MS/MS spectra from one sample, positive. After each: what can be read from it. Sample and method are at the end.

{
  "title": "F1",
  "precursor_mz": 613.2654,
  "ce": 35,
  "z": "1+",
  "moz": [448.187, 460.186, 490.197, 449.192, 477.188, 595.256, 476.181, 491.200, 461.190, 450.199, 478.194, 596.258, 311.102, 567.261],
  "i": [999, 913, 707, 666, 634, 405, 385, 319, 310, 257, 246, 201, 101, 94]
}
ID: Tentative composition C34H37N4O7+. Retention time: 3608 s.
Peak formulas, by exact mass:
- 311.102 C17H15N2O4+
- 448.187 C25H26N3O5+ (loss of C9H11NO2)
- 460.186 C26H26N3O5+ (loss of C8H11NO2)
- 476.181 C26H26N3O6+ (loss of C8H11NO)
- 477.188 C26H27N3O6+•
- 490.197 C27H28N3O6+ (loss of C7H9NO)
- 567.261 C33H35N4O5+ (loss of CH2O2)
- 595.256 C34H35N4O6+ (loss of H2O)

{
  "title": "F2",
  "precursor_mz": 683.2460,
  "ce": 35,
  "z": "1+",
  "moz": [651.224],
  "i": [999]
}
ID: Formula candidates: C39H39O11+ (score 0.11, explains 50%). Retention time: 3611 s.

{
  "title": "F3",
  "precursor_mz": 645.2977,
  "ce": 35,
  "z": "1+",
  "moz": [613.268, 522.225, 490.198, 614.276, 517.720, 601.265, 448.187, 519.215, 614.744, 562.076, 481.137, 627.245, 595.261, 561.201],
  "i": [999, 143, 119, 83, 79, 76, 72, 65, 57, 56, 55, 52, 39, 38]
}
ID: Formula candidates: C38H43F2N2O3S+ (score 0.37, explains 60%). Retention time: 3633 s.

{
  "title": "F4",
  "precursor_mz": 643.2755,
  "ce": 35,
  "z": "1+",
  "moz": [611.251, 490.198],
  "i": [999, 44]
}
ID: Likely Ep-PxB-6, C=CC1=C(C)C(=Cc2[nH]c(C3c4[nH]c(Cc5[nH]c(C=O)c(C)c5CCO)c(C)c4C(=O)C3C(=O)OC)c(CCC(=O)O)c2C)NC1=O (C35H38N4O8, [M+H]+). Retention time: 3914 s.
Peak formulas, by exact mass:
- 490.198 C27H28N3O6+ (loss of C8H11NO2)
- 611.251 C34H35N4O7+ (loss of CH4O)
Structure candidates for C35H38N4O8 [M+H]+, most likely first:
- 0.81 Ep-PxB-6, C=CC1=C(C)C(=Cc2[nH]c(C3c4[nH]c(Cc5[nH]c(C=O)c(C)c5CCO)c(C)c4C(=O)C3C(=O)OC)c(CCC(=O)O)c2C)NC1=O
- 0.19 none of these

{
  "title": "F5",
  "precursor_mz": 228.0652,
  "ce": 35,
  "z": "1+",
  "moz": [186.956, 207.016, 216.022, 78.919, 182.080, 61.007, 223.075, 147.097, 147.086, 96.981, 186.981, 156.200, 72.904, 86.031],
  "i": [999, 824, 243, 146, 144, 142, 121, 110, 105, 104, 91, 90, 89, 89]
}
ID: Ion formula C13H10NO3+; adduct and structure open. Another ion of the same compound would help confirm this. Some main peaks are unassigned, so the spectrum may be mixed. Retention time: 3989 s.

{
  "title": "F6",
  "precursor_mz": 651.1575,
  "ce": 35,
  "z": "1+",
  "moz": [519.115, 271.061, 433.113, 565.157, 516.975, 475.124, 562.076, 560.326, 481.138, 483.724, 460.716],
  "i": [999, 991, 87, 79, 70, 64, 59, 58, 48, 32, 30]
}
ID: C29H31O17+; most likely C29H30O17 as [M+H]+. No structure assigned. Retention time: 4111 s.
Peak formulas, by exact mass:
- 271.061 C15H11O5+
- 433.113 C21H21O10+
- 475.124 C23H23O11+ (loss of C6H8O6)
- 519.115 C24H23O13+ (loss of C5H8O4)
- 565.157 C26H29O14+ (loss of C3H2O3)

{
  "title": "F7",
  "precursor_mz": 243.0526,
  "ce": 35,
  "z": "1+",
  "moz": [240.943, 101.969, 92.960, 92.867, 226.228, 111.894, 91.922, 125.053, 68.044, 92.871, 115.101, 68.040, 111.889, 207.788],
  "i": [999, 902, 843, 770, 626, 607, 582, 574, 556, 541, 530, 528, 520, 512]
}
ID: Reads as inorganic or metal-containing ion. Retention time: 4342 s.

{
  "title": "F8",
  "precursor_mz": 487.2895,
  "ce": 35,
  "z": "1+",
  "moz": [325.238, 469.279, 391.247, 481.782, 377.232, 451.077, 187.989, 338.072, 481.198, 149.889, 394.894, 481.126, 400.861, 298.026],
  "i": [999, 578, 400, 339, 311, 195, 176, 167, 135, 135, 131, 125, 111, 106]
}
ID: Tentative composition C25H43O9+. Retention time: 4364 s.
Peak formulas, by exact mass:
- 325.238 C19H33O4+ (loss of C6H10O5)
- 377.232 C22H33O5+ (loss of C3H10O4)
- 391.247 C23H35O5+ (loss of C2H8O4)
- 469.279 C25H41O8+ (loss of H2O)

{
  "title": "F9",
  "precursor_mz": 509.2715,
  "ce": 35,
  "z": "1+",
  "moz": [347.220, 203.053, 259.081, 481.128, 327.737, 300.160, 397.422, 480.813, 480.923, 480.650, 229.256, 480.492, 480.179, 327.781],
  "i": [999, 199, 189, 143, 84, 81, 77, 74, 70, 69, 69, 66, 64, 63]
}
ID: Tentative composition C25H42NaO9+. Retention time: 4386 s.
Peak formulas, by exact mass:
- 203.053 C6H12NaO6+
- 259.081 C11H15O7+
- 347.220 C19H32NaO4+ (loss of C6H10O5)

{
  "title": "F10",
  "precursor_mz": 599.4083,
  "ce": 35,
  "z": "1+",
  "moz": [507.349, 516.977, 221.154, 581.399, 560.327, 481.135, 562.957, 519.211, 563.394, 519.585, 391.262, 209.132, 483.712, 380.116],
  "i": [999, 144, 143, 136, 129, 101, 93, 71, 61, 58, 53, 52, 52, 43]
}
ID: Tentative composition C40H55O4+. This spectrum alone may not be enough to confirm it. Retention time: 4438 s.
Peak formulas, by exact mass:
- 209.132 C16H17+
- 221.154 C14H21O2+
- 391.262 C27H35O2+
- 507.349 C33H47O4+ (loss of C7H8)
- 581.399 C40H53O3+ (loss of H2O)

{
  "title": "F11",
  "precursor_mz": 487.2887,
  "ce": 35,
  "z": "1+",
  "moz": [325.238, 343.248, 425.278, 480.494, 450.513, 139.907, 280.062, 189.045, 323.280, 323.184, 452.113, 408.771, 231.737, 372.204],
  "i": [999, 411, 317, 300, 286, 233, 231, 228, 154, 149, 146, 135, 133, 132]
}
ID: Losses from the precursor: C6H10O5 to 325.238. Retention time: 4445 s.

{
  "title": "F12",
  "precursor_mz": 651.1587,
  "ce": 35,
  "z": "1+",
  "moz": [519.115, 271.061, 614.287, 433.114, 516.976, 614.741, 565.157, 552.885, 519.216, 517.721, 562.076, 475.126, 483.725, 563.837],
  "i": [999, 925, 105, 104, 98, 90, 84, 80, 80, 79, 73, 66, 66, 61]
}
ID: Formula candidates: C26H35O17S+ (score 0.12, explains 47%). Retention time: 4493 s.

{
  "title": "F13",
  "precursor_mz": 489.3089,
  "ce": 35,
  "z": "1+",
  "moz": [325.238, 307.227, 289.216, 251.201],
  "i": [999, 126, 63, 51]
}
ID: Formula candidates: C24H46N2O6P+ (score 0.23, explains 74%). Retention time: 4653 s.

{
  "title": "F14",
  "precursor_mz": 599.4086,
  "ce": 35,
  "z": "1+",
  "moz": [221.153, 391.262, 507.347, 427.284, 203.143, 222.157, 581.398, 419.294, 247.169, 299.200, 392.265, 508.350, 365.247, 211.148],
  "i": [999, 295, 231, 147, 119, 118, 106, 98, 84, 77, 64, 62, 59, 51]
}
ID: Tentative composition C40H55O4+. Retention time: 4706 s.
Peak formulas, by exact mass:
- 203.143 C14H19O+
- 211.148 C16H19+
- 221.153 C14H21O2+
- 247.169 C16H23O2+
- 299.200 C20H27O2+
- 365.247 C25H33O2+
- 391.262 C27H35O2+
- 419.294 C29H39O2+ (loss of C11H16O2)
- 427.284 C27H39O4+ (loss of C13H16)
- 507.347 C33H47O4+ (loss of C7H8)
- 581.398 C40H53O3+ (loss of H2O)

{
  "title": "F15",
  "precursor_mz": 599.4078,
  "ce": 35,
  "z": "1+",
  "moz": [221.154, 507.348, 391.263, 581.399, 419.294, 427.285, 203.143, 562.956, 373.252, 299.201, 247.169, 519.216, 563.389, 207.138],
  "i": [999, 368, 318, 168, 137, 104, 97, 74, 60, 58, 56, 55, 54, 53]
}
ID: Tentative composition C40H55O4+. Retention time: 4787 s.
Peak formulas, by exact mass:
- 203.143 C14H19O+
- 207.138 C13H19O2+
- 221.154 C14H21O2+
- 247.169 C16H23O2+
- 299.201 C20H27O2+
- 373.252 C27H33O+
- 391.263 C27H35O2+
- 419.294 C29H39O2+ (loss of C11H16O2)
- 427.285 C27H39O4+ (loss of C13H16)
- 507.348 C33H47O4+ (loss of C7H8)
- 563.389 C40H51O2+ (loss of 2 H2O)
- 581.399 C40H53O3+ (loss of H2O)

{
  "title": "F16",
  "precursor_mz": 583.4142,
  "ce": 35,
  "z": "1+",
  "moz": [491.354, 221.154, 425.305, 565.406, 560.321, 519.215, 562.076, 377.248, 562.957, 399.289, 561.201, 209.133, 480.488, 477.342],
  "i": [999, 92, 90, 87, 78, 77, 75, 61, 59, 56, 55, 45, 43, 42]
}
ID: Formula candidates: C40H55O3+ (score 0.83, explains 48%). The first would be C40H54O3 as [M+H]+. Assuming C40H55O3+: main product ions: 565.406 C40H53O2+, 491.354 C33H47O3+, 425.305 C28H41O3+, 399.289 C26H39O3+, 377.248 C26H33O2+, 221.154 C14H21O2+, 209.133 C16H17+. Retention time: 4967 s.

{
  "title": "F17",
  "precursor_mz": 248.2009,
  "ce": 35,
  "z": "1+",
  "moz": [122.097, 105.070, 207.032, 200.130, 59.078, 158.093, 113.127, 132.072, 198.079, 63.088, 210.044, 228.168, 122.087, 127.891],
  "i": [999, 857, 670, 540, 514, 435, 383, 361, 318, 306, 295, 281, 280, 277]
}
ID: Tentative composition C16H26NO+. Some main peaks are unassigned, so the spectrum may be mixed. Retention time: 5121 s.

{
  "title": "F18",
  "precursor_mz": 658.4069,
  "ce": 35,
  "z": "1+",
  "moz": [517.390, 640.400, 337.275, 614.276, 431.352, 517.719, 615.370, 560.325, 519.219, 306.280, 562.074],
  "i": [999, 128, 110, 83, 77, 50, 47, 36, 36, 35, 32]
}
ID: Losses from the precursor: C2H8NO4P to 517.390. Formula candidates: C34H61NO9P+ (score 0.80, explains 49%); C41H56NO6+ (score 0.17, explains 50%). The first would be C34H60NO9P as [M+H]+. Assuming C34H61NO9P+: peaks explained: 640.400 C34H59NO8P+, 517.390 C32H53O5+, 431.352 C28H47O3+, 337.275 C21H37O3+. Retention time: 5181 s.

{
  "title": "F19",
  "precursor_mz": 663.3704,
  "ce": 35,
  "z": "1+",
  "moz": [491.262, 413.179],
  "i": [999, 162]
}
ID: Formula candidates: C34H56NaO11+ (score 0.34, explains 81%). Retention time: 5329 s.

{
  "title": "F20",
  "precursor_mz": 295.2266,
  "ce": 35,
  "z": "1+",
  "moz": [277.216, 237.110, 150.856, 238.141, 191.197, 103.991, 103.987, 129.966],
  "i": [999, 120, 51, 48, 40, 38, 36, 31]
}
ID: Tentative composition C18H31O3+. Retention time: 5499 s.
Peak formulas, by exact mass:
- 277.216 C18H29O2+ (loss of H2O)
Structure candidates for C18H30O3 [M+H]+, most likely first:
- 0.14 OPC-8, CCC=CCC1C(=O)CCC1CCCCCCCC(=O)O
- 0.86 none of these

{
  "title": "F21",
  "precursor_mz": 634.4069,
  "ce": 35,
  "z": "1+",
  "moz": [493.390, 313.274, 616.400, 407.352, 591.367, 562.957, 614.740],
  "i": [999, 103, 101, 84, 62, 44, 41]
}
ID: Tentative composition C32H61NO9P+. Likely class: Glycerophospholipids. Retention time: 5513 s.
Peak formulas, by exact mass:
- 313.274 C19H37O3+
- 407.352 C26H47O3+
- 493.390 C30H53O5+ (loss of C2H8NO4P)
- 591.367 C30H56O9P+ (loss of C2H5N)

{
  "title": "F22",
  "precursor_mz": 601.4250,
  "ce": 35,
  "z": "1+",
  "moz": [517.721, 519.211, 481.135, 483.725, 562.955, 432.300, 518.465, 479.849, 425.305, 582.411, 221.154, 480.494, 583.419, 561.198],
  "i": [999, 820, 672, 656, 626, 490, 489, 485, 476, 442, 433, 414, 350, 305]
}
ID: Tentative composition C40H57O4+. Some main peaks are unassigned, so the spectrum may be mixed. Retention time: 5749 s.

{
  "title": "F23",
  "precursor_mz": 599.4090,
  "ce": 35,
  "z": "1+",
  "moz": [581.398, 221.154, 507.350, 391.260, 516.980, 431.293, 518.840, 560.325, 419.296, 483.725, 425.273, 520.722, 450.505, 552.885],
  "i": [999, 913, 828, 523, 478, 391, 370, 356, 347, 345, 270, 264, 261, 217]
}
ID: Losses from the precursor: H2O to 581.398. Formula candidates: C32H59N2O6S+ (score 0.10, explains 49%). Retention time: 5810 s.

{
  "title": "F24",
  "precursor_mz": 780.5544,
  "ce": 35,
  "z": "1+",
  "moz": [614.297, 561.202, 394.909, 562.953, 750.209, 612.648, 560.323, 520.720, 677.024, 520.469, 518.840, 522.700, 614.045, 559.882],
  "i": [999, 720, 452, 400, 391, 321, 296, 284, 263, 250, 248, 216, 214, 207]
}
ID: Tentative composition C44H79NO8P+. Some main peaks are unassigned, so the spectrum may be mixed. Retention time: 5828 s.

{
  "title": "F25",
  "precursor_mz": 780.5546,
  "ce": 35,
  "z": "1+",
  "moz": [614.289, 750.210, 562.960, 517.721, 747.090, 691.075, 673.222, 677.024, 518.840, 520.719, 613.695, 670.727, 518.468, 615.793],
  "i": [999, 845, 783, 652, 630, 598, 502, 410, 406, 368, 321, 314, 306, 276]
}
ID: Tentative composition C44H79NO8P+. Some main peaks are unassigned, so the spectrum may be mixed. Retention time: 6015 s.

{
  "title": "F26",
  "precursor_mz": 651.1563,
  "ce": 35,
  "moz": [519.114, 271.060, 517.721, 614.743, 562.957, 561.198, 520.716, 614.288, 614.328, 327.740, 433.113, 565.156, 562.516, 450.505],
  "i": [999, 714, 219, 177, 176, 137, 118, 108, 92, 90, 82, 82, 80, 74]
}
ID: Tentative composition C29H31O17+. Retention time: 6051 s.
Peak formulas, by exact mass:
- 271.060 C15H11O5+
- 433.113 C21H21O10+
- 519.114 C24H23O13+ (loss of C5H8O4)
- 565.156 C26H29O14+ (loss of C3H2O3)
Structure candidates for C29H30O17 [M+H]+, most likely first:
- 0.19 Malonylapiin, O=C(O)CC(=O)OCC1OC(Oc2cc(O)c3c(=O)cc(-c4ccc(O)cc4)oc3c2)C(OC2OCC(O)(CO)C2O)C(O)C1O
- 0.03 Apigenin 7-O-(6''-malonyl-apiosyl-glucoside), O=C(O)CC(=O)OCC1OC(OCC2OC(Oc3cc(O)c4c(=O)cc(-c5ccc(O)cc5)oc4c3)C(O)C(O)C2O)C(O)C1O
- 0.78 none of these

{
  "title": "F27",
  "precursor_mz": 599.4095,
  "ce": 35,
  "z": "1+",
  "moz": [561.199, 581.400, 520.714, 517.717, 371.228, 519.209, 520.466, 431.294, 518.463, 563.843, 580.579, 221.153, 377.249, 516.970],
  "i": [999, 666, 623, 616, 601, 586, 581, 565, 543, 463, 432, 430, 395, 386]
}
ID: Losses from the precursor: H2O to 581.400. Retention time: 6089 s.

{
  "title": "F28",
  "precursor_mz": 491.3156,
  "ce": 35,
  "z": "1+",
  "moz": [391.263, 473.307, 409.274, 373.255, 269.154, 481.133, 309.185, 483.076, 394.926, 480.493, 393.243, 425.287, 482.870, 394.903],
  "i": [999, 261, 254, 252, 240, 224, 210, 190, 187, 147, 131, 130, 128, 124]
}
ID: Losses from the precursor: H2O to 473.307. Formula candidates: C32H43O4+ (score 0.81, explains 43%). The first would be C32H42O4 as [M+H]+. Assuming C32H43O4+: fragment formulas: 473.307 C32H41O3+, 409.274 C27H37O3+, 393.243 C26H33O3+, 391.263 C27H35O2+, 309.185 C21H25O2+, 269.154 C18H21O2+. Retention time: 6166 s.

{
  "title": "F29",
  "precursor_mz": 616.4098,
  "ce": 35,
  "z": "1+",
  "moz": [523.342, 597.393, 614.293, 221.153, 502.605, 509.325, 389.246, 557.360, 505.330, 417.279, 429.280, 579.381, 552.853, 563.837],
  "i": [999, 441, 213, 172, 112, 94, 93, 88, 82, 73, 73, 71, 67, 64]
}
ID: Formula candidates: C38H54N3O4+ (score 0.09, explains 67%). Retention time: 6200 s.

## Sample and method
Listed for the study as a whole: Petroselinum crispum, blank sample
Acquired on: LTQ-FT (Thermo Fisher Scientific)
Run details: cultivar: Paramount; tissue: shoot; treatment: cultivation shelf grown; organism: Petroselinum crispum
Project: LC-MS analysis of parsley
